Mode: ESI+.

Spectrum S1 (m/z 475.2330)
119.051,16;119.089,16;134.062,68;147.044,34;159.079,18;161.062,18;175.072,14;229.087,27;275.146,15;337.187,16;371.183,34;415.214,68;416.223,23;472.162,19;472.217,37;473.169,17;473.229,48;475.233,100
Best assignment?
Precursor loses C2H4O2 to 415.214. Retention 4.3 min.

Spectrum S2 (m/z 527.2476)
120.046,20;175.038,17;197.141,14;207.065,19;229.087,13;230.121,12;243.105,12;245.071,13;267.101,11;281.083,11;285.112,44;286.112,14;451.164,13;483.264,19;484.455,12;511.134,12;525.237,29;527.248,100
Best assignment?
Ion formula probably C24H40NaO11+. Another ion of the same compound would help confirm this. Retention 3.5 min.

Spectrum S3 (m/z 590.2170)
267.100,100;268.105,20;285.110,20;286.114,6;294.079,8;324.124,55 (C19H18NO4+);325.127,13;332.168,3;346.106,93;347.107,17;348.110,4;368.045,4;386.056,4;398.087,9;399.099,6 (C26H16NaO3+);401.079,4 (C25H14NaO4+);416.101,17;417.105,4
Which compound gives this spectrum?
Ion formula probably C34H33NNaO7+. (p = 0.65). Retention 6.6 min.

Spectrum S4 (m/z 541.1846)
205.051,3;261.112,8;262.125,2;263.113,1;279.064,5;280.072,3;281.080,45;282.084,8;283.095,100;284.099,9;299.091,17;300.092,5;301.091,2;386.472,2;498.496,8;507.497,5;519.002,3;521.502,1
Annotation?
Ion formula probably C30H30NaO8+. (p = 0.61). Retention 5.1 min.

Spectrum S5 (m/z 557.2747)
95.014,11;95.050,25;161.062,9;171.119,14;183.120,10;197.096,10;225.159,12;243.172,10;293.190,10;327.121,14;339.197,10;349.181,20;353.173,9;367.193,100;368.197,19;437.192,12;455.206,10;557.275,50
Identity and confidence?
Low-mass fragments fit 95.050 C6H7O+, 95.014 C5H3O2+. Retention 6.0 min.

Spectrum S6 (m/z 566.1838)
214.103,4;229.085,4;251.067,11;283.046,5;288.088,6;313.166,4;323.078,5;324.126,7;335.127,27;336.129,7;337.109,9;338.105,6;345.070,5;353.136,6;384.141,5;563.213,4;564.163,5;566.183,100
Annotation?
Tentative formulas, best first: C21H32N3O15+ (score 0.09, explains 92%). Retention 7.8 min.

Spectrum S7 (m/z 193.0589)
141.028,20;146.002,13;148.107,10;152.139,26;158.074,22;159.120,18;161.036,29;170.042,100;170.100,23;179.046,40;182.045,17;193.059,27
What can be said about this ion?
Low-mass fragments fit 141.028 C5H5N2O3+. Retention 8.9 min.

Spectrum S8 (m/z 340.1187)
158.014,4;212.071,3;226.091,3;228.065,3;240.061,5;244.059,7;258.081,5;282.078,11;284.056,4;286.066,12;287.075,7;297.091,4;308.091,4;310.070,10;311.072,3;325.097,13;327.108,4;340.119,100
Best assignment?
Ion formula probably C19H18NO5+. Retention 5.1 min.

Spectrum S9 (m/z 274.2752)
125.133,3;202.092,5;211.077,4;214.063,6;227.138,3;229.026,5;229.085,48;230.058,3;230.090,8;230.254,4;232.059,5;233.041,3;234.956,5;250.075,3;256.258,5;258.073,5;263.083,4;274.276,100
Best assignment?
Ion formula probably C16H36NO2+. A better scan would help confirm this. Retention 5.3 min.

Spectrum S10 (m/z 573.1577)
97.029,3;137.055,4;141.091,3;159.043,5;165.056,14 (C9H9O3+);175.039,4 (C10H7O3+);187.039,18 (C11H7O3+);207.068,20;208.068,5;209.071,4;303.122,4;323.052,4;409.002,3;409.112,76;410.116,8;423.105,3;460.125,3;573.158,100 (C26H30NaO13+ precursor)
Annotation?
C26H30NaO13+; most likely C26H30O13 as [M+Na]+. No structure assigned. (p = 0.82). Retention 3.2 min.
Ranked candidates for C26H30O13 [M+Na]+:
COC(=O)C1=COC(OC2OC(CO)C(O)C(O)C2O)C2C(CO)=CC(OC(=O)C=Cc3ccc(O)cc3)C12 (19%)
something else (81%)

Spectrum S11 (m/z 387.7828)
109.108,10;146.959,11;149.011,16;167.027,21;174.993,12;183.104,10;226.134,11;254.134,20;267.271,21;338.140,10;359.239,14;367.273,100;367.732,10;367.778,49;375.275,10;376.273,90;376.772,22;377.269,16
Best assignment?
Precursor loses HF to 367.778. Retention 10.4 min.

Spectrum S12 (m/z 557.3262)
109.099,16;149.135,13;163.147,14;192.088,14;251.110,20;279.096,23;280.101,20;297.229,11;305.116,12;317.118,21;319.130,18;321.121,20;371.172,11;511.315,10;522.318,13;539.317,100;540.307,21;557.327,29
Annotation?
Precursor loses H2O to 539.317. Retention 10.8 min.

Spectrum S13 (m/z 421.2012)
189.088,9 (C10H14NaO2+);227.160,9;234.134,8;243.066,9 (C14H11O4+);243.101,9;259.098,8 (C15H15O4+);289.080,8;289.312,7;313.350,9;322.107,8;339.241,7;346.165,8;379.215,8;391.110,8;392.734,8;403.188,100 (C24H28NaO4+);404.194,43;421.198,85 (C24H30NaO5+ precursor)
What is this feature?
Ion formula probably C24H30NaO5+. Another ion of the same compound would help confirm this. (p = 0.87). Retention 8.5 min.

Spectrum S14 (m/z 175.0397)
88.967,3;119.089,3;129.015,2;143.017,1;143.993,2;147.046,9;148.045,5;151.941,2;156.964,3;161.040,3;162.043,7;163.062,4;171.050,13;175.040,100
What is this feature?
The ion is C10H7O3+. A better scan would help confirm this. Retention 8.2 min.

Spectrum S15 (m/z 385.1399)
136.040,100 (C7H6NO2+);137.041,4;161.097,6 (C11H13O+);187.074,6 (C12H11O2+);213.060,4;220.098,90 (C12H14NO3+);221.099,12;229.088,6;257.069,10 (C17H9N2O+);266.071,17;275.077,10;276.079,5;291.105,4;303.055,8;371.107,14;372.108,5;380.112,5;385.138,19 (C20H21N2O6+ precursor)
Annotation?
Ion formula probably C20H21N2O6+. (p = 0.51). Retention 5.7 min.

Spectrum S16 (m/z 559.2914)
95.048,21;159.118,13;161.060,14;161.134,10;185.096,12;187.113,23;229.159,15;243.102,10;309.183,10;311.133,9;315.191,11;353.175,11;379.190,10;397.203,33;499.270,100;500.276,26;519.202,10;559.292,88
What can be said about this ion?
Precursor loses C2H4O2 to 499.270. Low-mass fragments fit 159.118 C12H15+. Retention 6.5 min.

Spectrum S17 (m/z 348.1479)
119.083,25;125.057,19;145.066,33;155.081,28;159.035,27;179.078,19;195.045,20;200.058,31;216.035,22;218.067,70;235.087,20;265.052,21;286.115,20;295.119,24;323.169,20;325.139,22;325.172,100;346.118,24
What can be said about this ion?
Unassigned. Retention 7.0 min.

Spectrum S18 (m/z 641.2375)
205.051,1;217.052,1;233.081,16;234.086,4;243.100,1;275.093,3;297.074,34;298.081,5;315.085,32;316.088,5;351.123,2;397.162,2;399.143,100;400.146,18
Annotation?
Tentative formulas, best first: C37H37O10+ (score 0.19, explains 98%). Retention 6.4 min.

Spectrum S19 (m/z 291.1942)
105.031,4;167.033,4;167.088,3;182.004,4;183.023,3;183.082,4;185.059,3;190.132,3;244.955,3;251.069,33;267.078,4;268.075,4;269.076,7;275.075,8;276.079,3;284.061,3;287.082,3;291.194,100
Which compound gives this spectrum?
Ion formula probably C16H28NaO3+. Another ion of the same compound would help confirm this. Retention 6.8 min.

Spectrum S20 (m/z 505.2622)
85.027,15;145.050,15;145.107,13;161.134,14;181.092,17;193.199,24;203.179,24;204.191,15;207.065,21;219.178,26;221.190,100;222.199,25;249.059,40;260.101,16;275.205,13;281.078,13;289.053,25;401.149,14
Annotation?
Ion formula probably C24H41O11+. Retention 3.4 min.

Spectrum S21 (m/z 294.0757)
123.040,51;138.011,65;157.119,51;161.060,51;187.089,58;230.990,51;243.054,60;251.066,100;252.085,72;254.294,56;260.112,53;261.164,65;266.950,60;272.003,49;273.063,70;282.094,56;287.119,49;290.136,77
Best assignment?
The ion is C15H13NNaO4+. Another ion of the same compound would help confirm this. Retention 5.0 min.

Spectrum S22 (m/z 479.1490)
161.136,4;184.076,5;200.110,12;210.130,18;229.087,6 (C14H13O3+);234.127,5;242.120,10;251.068,100;252.069,15;252.141,67;252.187,4;266.070,7;269.076,26 (C14H14NaO4+);343.110,4;376.212,4;393.266,4;408.190,4;476.220,5
What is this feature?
The ion is C28H24NaO6+. A better scan would help confirm this. (p = 0.95). Retention 7.7 min.

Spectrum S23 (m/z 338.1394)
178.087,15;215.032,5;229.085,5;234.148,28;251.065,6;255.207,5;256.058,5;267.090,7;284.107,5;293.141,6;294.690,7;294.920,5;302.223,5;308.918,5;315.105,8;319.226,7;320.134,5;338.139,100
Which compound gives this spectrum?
Ion formula probably C20H20NO4+. Retention 8.2 min.

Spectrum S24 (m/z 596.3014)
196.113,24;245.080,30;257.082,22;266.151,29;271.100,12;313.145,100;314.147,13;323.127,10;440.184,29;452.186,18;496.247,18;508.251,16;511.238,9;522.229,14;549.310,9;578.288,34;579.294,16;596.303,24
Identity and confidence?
Precursor loses H2O to 578.288. Tentative formulas, best first: C25H46N3O13+ (score 0.08, explains 96%). Retention 9.1 min.

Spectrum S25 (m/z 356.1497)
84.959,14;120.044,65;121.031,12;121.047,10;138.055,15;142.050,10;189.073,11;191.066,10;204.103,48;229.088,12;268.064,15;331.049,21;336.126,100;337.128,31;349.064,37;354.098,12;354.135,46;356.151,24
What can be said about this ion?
Ion formula probably C20H22NO5+. Retention 6.0 min.

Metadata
Source: Citrus sinensis
Instrument: maXis 4G
Preparation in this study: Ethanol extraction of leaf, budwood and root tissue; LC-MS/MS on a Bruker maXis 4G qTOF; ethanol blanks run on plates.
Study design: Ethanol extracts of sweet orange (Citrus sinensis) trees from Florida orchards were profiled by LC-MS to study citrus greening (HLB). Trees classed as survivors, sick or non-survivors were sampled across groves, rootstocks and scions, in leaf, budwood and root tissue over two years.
Disease rating: 3
Setting: orchard grove
Material: Roots
Extract: ethanol
Genotype: rootstock Swingle
Strain: Hamlin scion
Study: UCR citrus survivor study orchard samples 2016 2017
